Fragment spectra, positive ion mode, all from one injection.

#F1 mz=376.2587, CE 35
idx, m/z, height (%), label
1, 57.0681, 2, 
2, 57.0708, 3, C4H9+
3, 99.0443, 1, C5H7O2+
4, 113.0600, 1, C6H9O2+
5, 209.1286, 8, C11H17N2O2+
6, 210.1112, 1, C11H16NO3+
7, 218.1284, 1, C12H16N3O+
8, 219.1138, 1, C12H15N2O2+
9, 275.1743, 2, C16H23N2O2+
10, 292.2021, 10, C16H26N3O2+ loss of C5H8O
11, 293.1857, 14, C16H25N2O3+ loss of C5H9N
12, 302.1861, 20, C17H24N3O2+ loss of C4H10O
13, 358.2491, 2, C21H32N3O2+ loss of H2O
14, 376.2595, 100, C21H34N3O3+ precursor
Annotation: [M+H]+ of C21H33N3O3; a weak lead is CC(C)(C)C(=O)Nc1cc(NC(=O)C(C)(C)C)cc(NC(=O)C(C)(C)C)c1 or something close to it. Retention 2.5 min.
Candidates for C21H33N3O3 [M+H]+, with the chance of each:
0.43 CC(C)(C)C(=O)Nc1cc(NC(=O)C(C)(C)C)cc(NC(=O)C(C)(C)C)c1
0.57 none of these

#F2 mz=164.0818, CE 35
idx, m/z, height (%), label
1, 80.0500, 3, 
2, 123.0555, 100, C6H7N2O+ loss of C2H3N
Annotation: Ion formula C8H10N3O+; adduct and structure open. Likely class: Pyridines and derivatives. Retention 2.5 min.

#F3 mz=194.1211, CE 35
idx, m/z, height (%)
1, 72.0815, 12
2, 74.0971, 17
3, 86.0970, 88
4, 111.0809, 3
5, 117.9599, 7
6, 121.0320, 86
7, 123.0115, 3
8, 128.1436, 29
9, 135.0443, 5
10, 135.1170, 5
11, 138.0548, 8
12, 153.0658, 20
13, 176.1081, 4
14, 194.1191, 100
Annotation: Low-mass fragments fit 128.1436 C8H18N+, 86.0970 C5H12N+, 74.0971 C4H12N+, 72.0815 C4H10N+. Commonly read as 86.0970 (leucine or isoleucine immonium), though other structures fit. Retention 2.5 min.

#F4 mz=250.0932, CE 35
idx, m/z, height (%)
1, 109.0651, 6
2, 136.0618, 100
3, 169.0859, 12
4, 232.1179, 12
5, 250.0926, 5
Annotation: Candidate ion formulas, none certain: C9H16NO7+ (82% of fragment height). Retention 2.6 min.

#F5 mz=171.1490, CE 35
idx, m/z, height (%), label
1, 58.0659, 41, C3H8N+
2, 79.0549, 5, C6H7+ loss of C3H12N2O
3, 89.0715, 6, C3H9N2O+ loss of C6H10
4, 96.0813, 9, C6H10N+ loss of C3H9NO
5, 107.0495, 5, 
6, 111.0444, 6, 
7, 125.0599, 9, 
8, 125.1075, 28, C7H13N2+ loss of C2H6O
9, 126.0915, 10, C7H12NO+ loss of C2H7N
10, 135.0441, 10, 
11, 153.0546, 6, 
12, 153.1384, 6, C9H17N2+ loss of H2O
13, 154.1226, 18, C9H16NO+ loss of NH3
14, 171.1492, 100, C9H19N2O+ precursor
Annotation: C9H19N2O+; most likely C9H18N2O as [M+H]+. No structure assigned. Retention 2.6 min.

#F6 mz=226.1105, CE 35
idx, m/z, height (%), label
1, 74.0970, 6, C4H12N+
2, 86.0969, 30, C5H12N+
3, 121.0649, 4, 
4, 123.0806, 7, C8H11O+
5, 128.1435, 100, C8H18N+ loss of H2O4S
6, 139.0750, 3, 
7, 146.1540, 9, C8H20NO+ loss of SO3
8, 226.1096, 6, C8H20NO4S+ precursor
Annotation: C8H20NO4S+; most likely C8H19NO4S as [M+H]+. No structure assigned. Likely class: Organic sulfuric acids and derivatives. Retention 2.6 min.

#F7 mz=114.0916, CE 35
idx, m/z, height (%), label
1, 60.0451, 2, C2H6NO+ loss of C4H6
2, 65.8986, 1, 
3, 69.0707, 2, C5H9+ loss of CH3NO
4, 70.0658, 2, C4H8N+ loss of C2H4O
5, 71.0500, 2, C4H7O+ loss of C2H5N
6, 72.0813, 6, C4H10N+ loss of C2H2O
7, 73.0651, 1, 
8, 79.0548, 3, C6H7+ loss of H2O + NH3
9, 86.0606, 30, C4H8NO+ loss of C2H4
10, 96.0812, 4, C6H10N+ loss of H2O
11, 97.0652, 5, C6H9O+ loss of NH3
12, 114.0917, 100, C6H12NO+ precursor
Annotation: C6H12NO+; most likely C6H11NO as [M+H]+. No structure assigned. The spectrum may be mixed. Retention 2.6 min.
Candidates, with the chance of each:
0.05 Caprolactam, OC1=NCCCCC1 as [M+H]+
0.05 Aminocaproic acid, NCCCCCC(=O)O as [M+H-H2O]+
0.04 2-aminocyclohexen-1-ol, NC1=C(O)CCCC1 as [M+H]+
0.86 none of these

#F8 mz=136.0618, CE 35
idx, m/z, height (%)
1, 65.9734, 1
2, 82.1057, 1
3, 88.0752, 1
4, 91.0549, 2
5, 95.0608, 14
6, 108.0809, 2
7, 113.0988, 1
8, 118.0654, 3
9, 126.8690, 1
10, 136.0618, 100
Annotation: Best ion formula, uncertain: C5H6N5+. Retention 2.7 min.

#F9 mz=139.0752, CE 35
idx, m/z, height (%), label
1, 55.9740, 1, 
2, 81.0452, 2, 
3, 93.0705, 3, C7H9+ loss of CH2O2
4, 97.0652, 4, C6H9O+ loss of C2H2O
5, 98.0967, 1, 
6, 111.0810, 2, C7H11O+ loss of CO
7, 112.0588, 2, 
8, 121.0399, 3, 
9, 121.1012, 2, 
10, 122.0715, 2, 
11, 139.0754, 100, C8H11O2+ precursor
Annotation: C8H11O2+; most likely C8H10O2 as [M+H]+. No structure assigned. Retention 2.7 min.
Candidates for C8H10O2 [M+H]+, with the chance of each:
0.31 3-Acetyl-2,5-dimethylfuran, CC(=O)c1cc(C)oc1C
0.04 2-ethyl-4-oxocyclopent-2-ene-1-carbaldehyde, CCC1=CC(=O)CC1C=O
0.03 4-acetyl-3-methylcyclopent-2-en-1-one, CC(=O)C1CC(=O)C=C1C
0.62 none of these

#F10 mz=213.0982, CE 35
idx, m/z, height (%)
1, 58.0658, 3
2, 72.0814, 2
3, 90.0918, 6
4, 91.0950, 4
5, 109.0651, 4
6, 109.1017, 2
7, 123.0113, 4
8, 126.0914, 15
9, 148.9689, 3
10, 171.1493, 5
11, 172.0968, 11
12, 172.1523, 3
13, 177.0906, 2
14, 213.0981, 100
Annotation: Ion formula C7H18NO4S+; adduct and structure open. The selected precursor is its M+1 isotope peak. Retention 2.7 min.

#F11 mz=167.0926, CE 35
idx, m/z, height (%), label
1, 81.0453, 15, C4H5N2+ loss of C3H6N2O
2, 121.1014, 1, 
3, 122.0715, 24, C6H8N3+ loss of CH3NO
4, 126.0221, 2, 
5, 139.0979, 48, C6H11N4+ loss of CO
6, 140.0820, 2, C6H10N3O+ loss of HCN
7, 150.0552, 2, 
8, 167.0928, 100, C7H11N4O+ precursor
Annotation: [M+H]+ of C7H10N4O; best candidate, uncertain: 4-amino-5-formamidomethyl-2-methylpyrimidine, Cc1ncc(CNC=O)c(N)n1. Retention 2.8 min.
Candidates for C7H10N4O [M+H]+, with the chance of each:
0.65 4-amino-5-formamidomethyl-2-methylpyrimidine, Cc1ncc(CNC=O)c(N)n1
0.35 none of these

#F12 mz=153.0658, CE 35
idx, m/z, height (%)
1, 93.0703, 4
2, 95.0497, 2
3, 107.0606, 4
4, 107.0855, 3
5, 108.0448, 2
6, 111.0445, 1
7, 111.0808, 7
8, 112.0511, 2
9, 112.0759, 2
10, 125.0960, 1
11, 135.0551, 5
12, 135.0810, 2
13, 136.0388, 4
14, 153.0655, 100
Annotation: Best ion formula, uncertain: C7H9N2O2+. Retention 2.9 min.

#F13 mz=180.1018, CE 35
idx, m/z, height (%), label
1, 56.9655, 1, 
2, 135.1042, 2, 
3, 162.0916, 1, C10H12NO+ loss of H2O
4, 180.1019, 100, C10H14NO2+ precursor
Annotation: C10H14NO2+; most likely C10H13NO2 as [M+H]+. No structure assigned. Retention 2.9 min.
Candidates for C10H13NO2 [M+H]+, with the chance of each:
0.12 2-(2-propan-2-yl-4-pyridinyl)acetic acid, CC(C)c1cc(CC(=O)O)ccn1
0.88 none of these

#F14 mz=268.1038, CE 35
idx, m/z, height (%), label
1, 136.0619, 100, C5H6N5+
Annotation: Best ion formula, uncertain: C10H14N5O4+. This ion alone may not settle the call. Retention 3.0 min.

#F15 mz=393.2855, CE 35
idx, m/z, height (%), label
1, 302.1862, 4, 
2, 376.2595, 100, C21H34N3O3+ loss of NH3
Annotation: [M+NH4]+ of C21H33N3O3; best candidate, uncertain: CC(C)(C)C(=O)Nc1cc(NC(=O)C(C)(C)C)cc(NC(=O)C(C)(C)C)c1. Retention 3.0 min.
Candidates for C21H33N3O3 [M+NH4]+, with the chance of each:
0.64 CC(C)(C)C(=O)Nc1cc(NC(=O)C(C)(C)C)cc(NC(=O)C(C)(C)C)c1
0.05 N-[3,5-bis(2-methylbutanoylamino)phenyl]-2-methylbutanamide, CCC(C)C(=O)Nc1cc(NC(=O)C(C)CC)cc(NC(=O)C(C)CC)c1
0.31 none of these

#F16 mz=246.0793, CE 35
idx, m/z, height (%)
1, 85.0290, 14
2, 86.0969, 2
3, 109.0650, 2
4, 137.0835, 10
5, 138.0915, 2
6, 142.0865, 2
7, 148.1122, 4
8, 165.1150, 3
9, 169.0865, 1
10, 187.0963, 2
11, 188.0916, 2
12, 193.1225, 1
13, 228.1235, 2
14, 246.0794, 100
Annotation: Candidate ion formulas, none certain: C10H16NO4S+ (81% of fragment height). Top candidate: [M+H]+ of C10H15NO4S. If C10H16NO4S+: fragment formulas: 188.0916 C8H14NO4+, 187.0963 C9H15O4+, 169.0865 C9H13O3+, 148.1122 C10H14N+, 142.0865 C7H12NO2+, 138.0915 C8H12NO+, 109.0650 C7H9O+, 86.0969 C5H12N+, 85.0290 C4H5O2+. Retention 3.0 min.

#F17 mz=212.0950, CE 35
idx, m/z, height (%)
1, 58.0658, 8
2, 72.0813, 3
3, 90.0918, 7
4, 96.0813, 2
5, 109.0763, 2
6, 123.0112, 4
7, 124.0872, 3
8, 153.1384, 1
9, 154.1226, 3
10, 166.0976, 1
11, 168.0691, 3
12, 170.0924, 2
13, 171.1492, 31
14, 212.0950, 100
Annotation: Best ion formula, uncertain: C7H18NO4S+. Retention 3.1 min.

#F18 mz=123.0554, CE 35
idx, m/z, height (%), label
1, 80.0500, 6, C5H6N+ loss of HNCO
2, 96.0449, 2, C5H6NO+ loss of HCN
3, 123.0555, 100, C6H7N2O+ precursor
Annotation: [M+H]+ of C6H6N2O; a weak lead is Nicotinamide, NC(=O)c1cccnc1 or something close to it. Likely class: Pyridines and derivatives. Retention 3.1 min.
Candidates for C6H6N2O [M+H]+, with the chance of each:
0.44 Nicotinamide, NC(=O)c1cccnc1
0.08 Isonicotinamide, NC(=O)c1ccncc1
0.48 none of these

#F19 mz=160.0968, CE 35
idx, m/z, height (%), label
1, 100.0761, 94, C5H10NO+ loss of C2H4O2
2, 160.0969, 100, C7H14NO3+ precursor
Annotation: C7H14NO3+; most likely C7H13NO3 as [M+H]+. No structure assigned. Retention 3.2 min.
Candidates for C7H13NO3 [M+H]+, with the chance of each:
0.27 C2:0 N-Acyl 5-aminovaleric acid, CC(=O)NCCCCC(=O)O
0.03 3-morpholin-4-ylpropanoic acid, O=C(O)CCN1CCOCC1
0.70 none of these

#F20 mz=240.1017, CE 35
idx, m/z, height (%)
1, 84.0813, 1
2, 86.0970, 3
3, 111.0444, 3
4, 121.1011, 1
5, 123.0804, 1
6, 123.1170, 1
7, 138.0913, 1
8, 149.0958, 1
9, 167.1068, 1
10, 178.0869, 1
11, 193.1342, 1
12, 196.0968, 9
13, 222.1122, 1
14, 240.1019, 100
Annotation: Low-mass fragments fit 86.0970 C5H12N+, 84.0813 C5H10N+. Commonly read as 86.0970 (leucine or isoleucine immonium), though other structures fit. Retention 3.2 min.

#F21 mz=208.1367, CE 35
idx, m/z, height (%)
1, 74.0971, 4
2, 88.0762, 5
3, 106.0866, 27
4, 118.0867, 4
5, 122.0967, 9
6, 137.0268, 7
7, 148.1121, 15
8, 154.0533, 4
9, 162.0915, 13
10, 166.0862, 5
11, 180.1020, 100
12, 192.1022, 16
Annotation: Low-mass fragments fit 106.0866 C4H12NO2+, 88.0762 C4H10NO+. Retention 3.4 min.

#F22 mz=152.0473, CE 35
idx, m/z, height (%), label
1, 58.0659, 11, C3H8N+ loss of C3H3KO
2, 59.0738, 9, 
3, 71.8979, 1, 
4, 109.0767, 1, 
5, 110.0603, 1, 
6, 111.0556, 2, 
7, 111.0673, 1, 
8, 111.0808, 2, 
9, 124.0759, 3, 
10, 124.0870, 1, 
11, 134.0602, 2, 
12, 134.0966, 1, 
13, 135.0555, 1, 
14, 152.0473, 100, C6H11KNO+ precursor
Annotation: Best ion formula, uncertain: C6H11KNO+. This ion alone may not settle the call. Retention 3.4 min.

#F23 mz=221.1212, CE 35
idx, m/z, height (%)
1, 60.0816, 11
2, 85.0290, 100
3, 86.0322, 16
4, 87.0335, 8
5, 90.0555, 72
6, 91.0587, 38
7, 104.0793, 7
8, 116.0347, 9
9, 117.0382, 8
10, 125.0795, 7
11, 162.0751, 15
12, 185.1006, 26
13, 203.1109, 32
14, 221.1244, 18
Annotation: Neutral losses: H2O to 203.1109, 2 H2O to 185.1006. Retention 3.4 min.

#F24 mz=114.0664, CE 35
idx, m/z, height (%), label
1, 70.0659, 1, 
2, 72.0451, 1, C3H6NO+ loss of CH2N2
3, 72.0815, 1, 
4, 86.0719, 6, C3H8N3+ loss of CO
5, 96.0812, 1, 
6, 97.0655, 1, 
7, 104.0822, 1, 
8, 114.0665, 100, C4H8N3O+ precursor
Annotation: Best ion formula, uncertain: C4H8N3O+. This spectrum alone may not be enough to confirm it. Retention 3.5 min.
Candidates, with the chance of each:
0.45 Creatinine, CN1CC(=O)NC1=N as [M+H]+
0.03 Creatine, CN(CC(=O)O)C(=N)N as [M+H-H2O]+
0.52 none of these

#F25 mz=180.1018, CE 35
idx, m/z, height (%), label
1, 56.9655, 1, 
2, 97.9918, 1, 
3, 134.0966, 1, C9H12N+ loss of CH2O2
4, 135.1041, 2, 
5, 162.0914, 1, C10H12NO+ loss of H2O
6, 180.1019, 100, C10H14NO2+ precursor
Annotation: C10H14NO2+; most likely C10H13NO2 as [M+H]+. No structure assigned. Retention 3.6 min.
Candidates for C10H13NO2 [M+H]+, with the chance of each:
0.10 fusaric acid, CCCCc1ccc(C(=O)O)nc1
0.06 CCc1cnc(C)c(CC(=O)O)c1 (in silico)
0.04 2-ethyl-7-hydroxy-6,7-dihydro-5H-indolizin-3-one, CCC1=CC2=CC(O)CCN2C1=O
0.80 none of these

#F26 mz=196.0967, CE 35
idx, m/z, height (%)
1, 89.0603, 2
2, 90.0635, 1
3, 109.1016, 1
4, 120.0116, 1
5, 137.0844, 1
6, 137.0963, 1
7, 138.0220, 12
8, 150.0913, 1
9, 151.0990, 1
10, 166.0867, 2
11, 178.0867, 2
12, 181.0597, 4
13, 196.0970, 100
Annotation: Neutral losses: H2O to 178.0867, CH2O to 166.0867, CH2O2 to 150.0913. Low-mass fragments fit 89.0603 C4H9O2+. Retention 3.7 min.

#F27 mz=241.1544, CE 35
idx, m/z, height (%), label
1, 58.0657, 4, C3H8N+
2, 70.0658, 2, 
3, 82.0657, 8, C5H8N+
4, 84.0813, 49, C5H10N+
5, 112.0759, 2, C6H10NO+
6, 116.0709, 2, C5H10NO2+
7, 123.1170, 3, C9H15+
8, 130.0862, 3, C6H12NO2+
9, 168.1383, 5, C10H18NO+ loss of C2H3NO2
10, 195.1494, 18, C11H19N2O+ loss of CH2O2
11, 196.0972, 1, 
12, 197.1002, 2, 
13, 224.2009, 3, 
14, 241.1546, 100, C12H21N2O3+ precursor
Annotation: [M+H]+ of C12H20N2O3; a weak lead is O=C(NC1(C(=O)O)CCCC1)C1CCCCN1 or something close to it. Retention 3.7 min.
Candidates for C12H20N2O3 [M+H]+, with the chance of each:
0.67 O=C(NC1(C(=O)O)CCCC1)C1CCCCN1
0.06 [(2S)-piperidine-2-carbonyl] (2S)-piperidine-2-carboxylate, O=C(OC(=O)C1CCCCN1)C1CCCCN1
0.27 none of these

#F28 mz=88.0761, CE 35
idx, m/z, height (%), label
1, 58.9956, 1, 
2, 61.0114, 1, 
3, 70.0658, 18, C4H8N+ loss of H2O
4, 88.0762, 100, C4H10NO+ precursor
Annotation: C4H10NO+; most likely C4H9NO as [M+H]+. No structure assigned. Retention 3.7 min.
Candidates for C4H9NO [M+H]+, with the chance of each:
0.31 2-(1-Aziridinyl)ethanol, OCCN1CC1
0.06 2-aminobut-3-en-2-ol, C=CC(C)(N)O
0.05 3-aminobut-3-en-2-ol, C=C(N)C(C)O
0.58 none of these

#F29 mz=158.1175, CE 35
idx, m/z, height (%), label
1, 84.0450, 1, C4H6NO+ loss of C4H10O
2, 95.0860, 1, C7H11+ loss of CH5NO2
3, 98.0969, 1, C6H12N+ loss of C2H4O2
4, 112.0760, 1, C6H10NO+ loss of C2H6O
5, 158.1176, 100, C8H16NO2+ precursor
Annotation: C8H16NO2+; most likely C8H15NO2 as [M+H]+. No structure assigned. Retention 3.8 min.
